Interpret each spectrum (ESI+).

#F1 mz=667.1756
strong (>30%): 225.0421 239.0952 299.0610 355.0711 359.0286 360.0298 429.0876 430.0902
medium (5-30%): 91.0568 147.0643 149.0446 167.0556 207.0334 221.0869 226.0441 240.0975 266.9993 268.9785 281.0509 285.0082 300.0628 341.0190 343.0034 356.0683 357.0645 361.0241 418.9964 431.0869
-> Reads as siloxane background ion. RT = 472 s

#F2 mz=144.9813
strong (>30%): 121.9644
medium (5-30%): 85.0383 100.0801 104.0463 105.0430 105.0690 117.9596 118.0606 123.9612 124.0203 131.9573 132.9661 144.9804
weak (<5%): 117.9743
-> Tentative composition C2H7ClO3P+. This scan alone may not settle the call. Some main peaks are unassigned, so the spectrum may be mixed. RT = 493 s

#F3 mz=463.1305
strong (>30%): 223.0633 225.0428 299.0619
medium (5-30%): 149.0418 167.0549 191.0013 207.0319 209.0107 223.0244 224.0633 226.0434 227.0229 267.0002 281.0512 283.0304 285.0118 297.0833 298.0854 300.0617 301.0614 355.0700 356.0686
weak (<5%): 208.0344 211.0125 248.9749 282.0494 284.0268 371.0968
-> Formula: undetermined. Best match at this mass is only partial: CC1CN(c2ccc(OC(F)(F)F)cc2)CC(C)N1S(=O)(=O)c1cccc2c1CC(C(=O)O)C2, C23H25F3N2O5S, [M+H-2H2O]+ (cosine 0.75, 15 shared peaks). RT = 531 s

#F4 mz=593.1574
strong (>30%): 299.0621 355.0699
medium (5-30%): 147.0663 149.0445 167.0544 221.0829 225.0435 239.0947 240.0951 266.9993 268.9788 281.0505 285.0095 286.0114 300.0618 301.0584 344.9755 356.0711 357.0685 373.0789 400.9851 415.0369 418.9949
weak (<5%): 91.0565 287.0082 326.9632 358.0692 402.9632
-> Reads as siloxane background ion. RT = 442 s

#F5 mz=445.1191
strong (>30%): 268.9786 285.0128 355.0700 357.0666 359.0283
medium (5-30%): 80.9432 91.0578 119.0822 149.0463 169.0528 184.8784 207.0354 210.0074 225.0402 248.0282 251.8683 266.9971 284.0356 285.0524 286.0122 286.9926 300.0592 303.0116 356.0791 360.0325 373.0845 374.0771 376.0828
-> Reads as siloxane background ion. This scan alone may not settle the call. RT = 459 s

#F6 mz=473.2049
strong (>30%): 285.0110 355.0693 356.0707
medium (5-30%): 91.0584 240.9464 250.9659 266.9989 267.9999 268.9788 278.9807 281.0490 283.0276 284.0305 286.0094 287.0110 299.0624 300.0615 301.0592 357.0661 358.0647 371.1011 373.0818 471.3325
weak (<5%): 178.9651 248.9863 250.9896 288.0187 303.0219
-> Reads as siloxane background ion. RT = 514 s

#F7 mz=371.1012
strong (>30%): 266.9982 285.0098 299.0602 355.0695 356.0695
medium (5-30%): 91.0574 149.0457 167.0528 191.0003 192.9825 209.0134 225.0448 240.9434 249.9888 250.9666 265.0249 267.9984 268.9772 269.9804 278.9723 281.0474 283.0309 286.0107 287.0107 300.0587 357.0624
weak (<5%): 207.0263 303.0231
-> Reads as siloxane background ion. RT = 521 s

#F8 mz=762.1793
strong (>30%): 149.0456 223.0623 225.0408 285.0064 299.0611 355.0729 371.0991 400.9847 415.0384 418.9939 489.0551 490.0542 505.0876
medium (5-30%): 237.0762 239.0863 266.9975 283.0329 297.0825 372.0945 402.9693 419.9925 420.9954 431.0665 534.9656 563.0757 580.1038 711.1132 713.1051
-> Reads as siloxane background ion. RT = 500 s

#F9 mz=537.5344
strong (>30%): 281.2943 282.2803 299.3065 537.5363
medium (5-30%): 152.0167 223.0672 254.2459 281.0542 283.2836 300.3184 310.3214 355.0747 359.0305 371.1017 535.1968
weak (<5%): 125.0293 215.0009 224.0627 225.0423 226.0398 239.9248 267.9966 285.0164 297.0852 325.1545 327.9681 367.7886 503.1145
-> Likely formula C34H68N2O2 ([M+H]+, ion C34H69N2O2+). RT = 450 s.
Chance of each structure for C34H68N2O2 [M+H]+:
  N-[2-(hexadecanoylamino)ethyl]hexadecanamide, CCCCCCCCCCCCCCCC(=O)NCCNC(=O)CCCCCCCCCCCCCCC: 55%
  none of these: 45%
Peak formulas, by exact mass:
  254.2459: C16H32NO+
  281.2943: C18H37N2+
  282.2803: C18H36NO+
  299.3065: C18H39N2O+
  537.5363: C34H69N2O2+ (precursor)

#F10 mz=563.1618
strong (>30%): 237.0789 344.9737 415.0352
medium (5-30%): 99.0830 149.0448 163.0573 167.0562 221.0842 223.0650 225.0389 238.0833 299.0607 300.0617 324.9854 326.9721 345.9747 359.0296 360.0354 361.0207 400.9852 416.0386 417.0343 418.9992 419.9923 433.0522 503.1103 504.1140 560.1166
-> Reads as siloxane background ion. RT = 508 s

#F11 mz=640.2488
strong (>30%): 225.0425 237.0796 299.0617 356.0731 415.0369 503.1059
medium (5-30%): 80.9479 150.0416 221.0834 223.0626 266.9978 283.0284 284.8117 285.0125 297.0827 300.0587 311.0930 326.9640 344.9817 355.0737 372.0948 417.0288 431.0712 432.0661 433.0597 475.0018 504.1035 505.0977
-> Reads as siloxane background ion. This scan alone may not settle the call. RT = 499 s

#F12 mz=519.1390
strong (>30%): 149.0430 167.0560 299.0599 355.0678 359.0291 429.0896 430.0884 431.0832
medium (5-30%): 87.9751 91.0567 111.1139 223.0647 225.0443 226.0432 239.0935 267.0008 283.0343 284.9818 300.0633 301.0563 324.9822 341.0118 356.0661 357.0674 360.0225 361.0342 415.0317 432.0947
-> Reads as siloxane background ion. This scan alone may not settle the call. RT = 494 s

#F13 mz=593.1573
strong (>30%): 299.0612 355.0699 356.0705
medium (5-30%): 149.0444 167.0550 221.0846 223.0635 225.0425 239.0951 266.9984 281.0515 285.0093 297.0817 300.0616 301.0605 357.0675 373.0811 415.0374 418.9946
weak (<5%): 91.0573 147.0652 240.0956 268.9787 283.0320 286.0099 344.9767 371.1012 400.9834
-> Reads as siloxane background ion. RT = 491 s

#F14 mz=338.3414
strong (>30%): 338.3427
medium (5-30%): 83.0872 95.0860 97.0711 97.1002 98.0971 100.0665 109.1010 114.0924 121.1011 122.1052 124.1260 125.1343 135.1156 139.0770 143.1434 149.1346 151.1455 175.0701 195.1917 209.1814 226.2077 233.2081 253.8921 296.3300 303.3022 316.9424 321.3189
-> Probably FA 22:1 amide, C22H43NO, as [M+H]+. RT = 465 s

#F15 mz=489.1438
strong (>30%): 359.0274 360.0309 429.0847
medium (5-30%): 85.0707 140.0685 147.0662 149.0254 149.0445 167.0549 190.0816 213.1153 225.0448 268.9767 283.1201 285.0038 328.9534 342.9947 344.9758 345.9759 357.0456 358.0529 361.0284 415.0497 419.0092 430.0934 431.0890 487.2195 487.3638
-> Reads as siloxane background ion. RT = 465 s

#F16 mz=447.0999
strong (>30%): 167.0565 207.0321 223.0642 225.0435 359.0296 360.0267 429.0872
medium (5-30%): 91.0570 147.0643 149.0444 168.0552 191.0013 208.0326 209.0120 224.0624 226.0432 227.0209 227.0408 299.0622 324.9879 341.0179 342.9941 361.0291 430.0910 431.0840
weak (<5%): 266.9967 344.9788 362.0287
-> Reads as siloxane background ion. RT = 483 s

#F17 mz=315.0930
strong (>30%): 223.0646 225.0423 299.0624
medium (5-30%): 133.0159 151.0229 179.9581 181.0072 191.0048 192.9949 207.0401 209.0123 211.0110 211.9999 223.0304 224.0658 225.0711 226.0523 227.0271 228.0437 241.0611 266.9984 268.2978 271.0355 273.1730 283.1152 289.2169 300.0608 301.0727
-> Reads as siloxane background ion. This scan alone may not settle the call. RT = 476 s

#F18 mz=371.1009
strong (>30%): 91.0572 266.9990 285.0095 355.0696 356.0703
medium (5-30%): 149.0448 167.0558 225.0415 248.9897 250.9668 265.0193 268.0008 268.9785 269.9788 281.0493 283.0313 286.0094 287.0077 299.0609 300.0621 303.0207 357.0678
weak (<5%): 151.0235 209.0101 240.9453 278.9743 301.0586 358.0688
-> Reads as siloxane background ion. RT = 441 s

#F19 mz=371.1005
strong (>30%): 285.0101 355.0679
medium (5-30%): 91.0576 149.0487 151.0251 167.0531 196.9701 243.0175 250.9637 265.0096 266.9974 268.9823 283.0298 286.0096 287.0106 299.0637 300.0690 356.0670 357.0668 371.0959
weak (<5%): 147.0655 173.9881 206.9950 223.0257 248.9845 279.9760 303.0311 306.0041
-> Reads as siloxane background ion. RT = 484 s

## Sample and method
Mass spectrometer: maXis
Study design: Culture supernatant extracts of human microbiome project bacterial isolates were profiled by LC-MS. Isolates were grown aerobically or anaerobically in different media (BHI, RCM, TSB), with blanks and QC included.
Run type: blank
Method: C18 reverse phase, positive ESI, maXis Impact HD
Title: HMP cultures full set
MassIVE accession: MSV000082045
